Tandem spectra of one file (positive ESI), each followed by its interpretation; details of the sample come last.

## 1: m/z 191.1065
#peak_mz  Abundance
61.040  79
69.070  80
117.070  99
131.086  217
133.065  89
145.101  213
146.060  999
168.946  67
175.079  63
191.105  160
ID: The ion is C12H15O2+. Retention 126 s.

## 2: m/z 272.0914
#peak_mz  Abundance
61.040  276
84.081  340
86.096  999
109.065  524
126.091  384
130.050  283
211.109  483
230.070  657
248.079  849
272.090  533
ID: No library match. No formula scored well. Fragments with one fitting formula: 109.065 C7H9O+, 86.096 C5H12N+, 84.081 C5H10N+. Often a marker: 86.096 (leucine or isoleucine immonium), 84.081 (lysine or pipecolate immonium); isomers are possible. Retention 127 s.

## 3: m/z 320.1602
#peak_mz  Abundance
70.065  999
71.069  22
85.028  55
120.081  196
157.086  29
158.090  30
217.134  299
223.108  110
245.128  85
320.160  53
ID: [M+H]+ of C16H21N3O4; probably Pro-Phe-Gly, O=C(O)CNC(=O)C(Cc1ccccc1)NC(=O)C1CCCN1 or a near isomer. Likely class: Polypeptides. Confidence 0.78. Retention 127 s.
Assigned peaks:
m/z 70.065 C4H8N+
m/z 85.028 C4H5O2+
m/z 120.081 C8H10N+
m/z 217.134 C13H17N2O+
m/z 223.108 C11H15N2O3+
m/z 245.128 C14H17N2O2+
m/z 320.160 C16H22N3O4+ (precursor)
Structure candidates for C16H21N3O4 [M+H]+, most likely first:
Pro-Phe-Gly, O=C(O)CNC(=O)C(Cc1ccccc1)NC(=O)C1CCCN1: 78%
not listed: 22%

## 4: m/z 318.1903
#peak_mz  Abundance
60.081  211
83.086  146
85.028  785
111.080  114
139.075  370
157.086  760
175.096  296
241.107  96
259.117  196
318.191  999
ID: A weak lead: CAR 8:1;O2, C15H27NO6, [M+H]+. Confidence 0.52. Retention 127 s.
Assigned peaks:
m/z 60.081 C3H10N+
m/z 83.086 C6H11+
m/z 85.028 C4H5O2+
m/z 111.080 C7H11O+
m/z 139.075 C8H11O2+
m/z 157.086 C8H13O3+
m/z 175.096 C8H15O4+
m/z 241.107 C12H17O5+
m/z 259.117 C12H19O6+
m/z 318.191 C15H28NO6+ (precursor)

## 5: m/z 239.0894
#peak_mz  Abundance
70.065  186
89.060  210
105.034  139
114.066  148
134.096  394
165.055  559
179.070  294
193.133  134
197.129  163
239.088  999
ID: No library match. No formula scored well. Fragments with one fitting formula: 134.096 C9H12N+, 114.066 C4H8N3O+, 89.060 C4H9O2+, 70.065 C4H8N+. Often a marker: 89.060 (polyethylene glycol unit), 70.065 (proline immonium); isomers are possible. Retention 129 s.

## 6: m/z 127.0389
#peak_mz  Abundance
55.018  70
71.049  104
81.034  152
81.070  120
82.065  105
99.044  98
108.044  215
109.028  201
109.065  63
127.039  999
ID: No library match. No formula scored well. Mass differences fit H2O to 109.028, CO to 99.044, CH2O2 to 81.034. Fragments with one fitting formula: 109.028 C6H5O2+, 99.044 C5H7O2+, 81.034 C5H5O+, 71.049 C4H7O+, 55.018 C3H3O+. Retention 129 s.

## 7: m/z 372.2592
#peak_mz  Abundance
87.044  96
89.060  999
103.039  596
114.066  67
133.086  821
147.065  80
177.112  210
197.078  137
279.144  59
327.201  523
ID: Ion C16H38NO8+, likely [M+NH4]+ of C16H34O8; structure open. Confidence 0.82. Retention 130 s.
Assigned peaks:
m/z 87.044 C4H7O2+
m/z 89.060 C4H9O2+
m/z 103.039 C4H7O3+
m/z 133.086 C6H13O3+
m/z 147.065 C6H11O4+
m/z 177.112 C8H17O4+
m/z 327.201 C14H31O8+
Structure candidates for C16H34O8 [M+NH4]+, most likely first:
CCOCCOCCOCCOCCOCCOCCOCCO: 13%
not listed: 87%

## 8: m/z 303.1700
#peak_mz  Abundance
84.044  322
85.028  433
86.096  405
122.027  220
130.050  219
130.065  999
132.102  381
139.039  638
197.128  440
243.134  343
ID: Tentative composition C17H23N2O3+. Likely class: Carboxylic acids and derivatives. Confidence 0.57. Retention 131 s.
Assigned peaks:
m/z 84.044 C4H6NO+
m/z 85.028 C4H5O2+
m/z 86.096 C5H12N+
m/z 130.050 C5H8NO3+
m/z 130.065 C9H8N+
m/z 132.102 C6H14NO2+
m/z 139.039 C7H7O3+
m/z 197.128 C10H17N2O2+
Structure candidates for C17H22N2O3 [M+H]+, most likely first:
2-[3-(1H-indol-3-yl)propanoylamino]-4-methylpentanoic acid, CC(C)CC(NC(=O)CCc1c[nH]c2ccccc12)C(=O)O: 14%
2-[3-(1H-indol-3-yl)propanoylamino]-3-methylpentanoic acid, CCC(C)C(NC(=O)CCc1c[nH]c2ccccc12)C(=O)O: 8%
2-(3-indol-1-ylpropanoylamino)-3-methylpentanoic acid, CCC(C)C(NC(=O)CCn1ccc2ccccc21)C(=O)O: 4%
2-(3-indol-1-ylpropanoylamino)-4-methylpentanoic acid, CC(C)CC(NC(=O)CCn1ccc2ccccc21)C(=O)O: 3%
not listed: 71%

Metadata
Organism: Homo sapiens
Mass spectrometer: Q Exactive
Preparation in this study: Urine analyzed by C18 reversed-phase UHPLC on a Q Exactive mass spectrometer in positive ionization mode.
Clinical group: type 1 diabetes
Material: urine
Method: C18 RP-UHPLC positive mode, Q Exactive
Dataset: SEED Grants - - Urine
Repository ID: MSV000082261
